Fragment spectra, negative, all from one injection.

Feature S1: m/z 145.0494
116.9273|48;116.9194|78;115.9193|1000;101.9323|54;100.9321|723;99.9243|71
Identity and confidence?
Reads as inorganic or metal-containing ion. The spectrum may be mixed. tR 3.5 min. Energy setting: 21.5.

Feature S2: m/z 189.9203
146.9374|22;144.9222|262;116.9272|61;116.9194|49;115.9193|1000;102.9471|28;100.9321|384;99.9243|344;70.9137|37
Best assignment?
Reads as inorganic or metal-containing ion. tR 3.5 min. Energy setting: 21.5.

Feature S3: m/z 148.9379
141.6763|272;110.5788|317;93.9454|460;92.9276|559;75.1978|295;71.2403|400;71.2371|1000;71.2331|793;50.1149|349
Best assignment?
Reads as inorganic or metal-containing ion. A better scan would help confirm this. The spectrum may be mixed. tR 3.5 min. Energy setting: 21.5.

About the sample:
Sample origin: Solanum lycopersicum
Acquired on: Thermo Q Exactive Plus Orbitrap
Strain: Moneymaker
Method: C30 reversed phase, negative mode
Treatment: control (no waterlogging)
Material: roots
Extract: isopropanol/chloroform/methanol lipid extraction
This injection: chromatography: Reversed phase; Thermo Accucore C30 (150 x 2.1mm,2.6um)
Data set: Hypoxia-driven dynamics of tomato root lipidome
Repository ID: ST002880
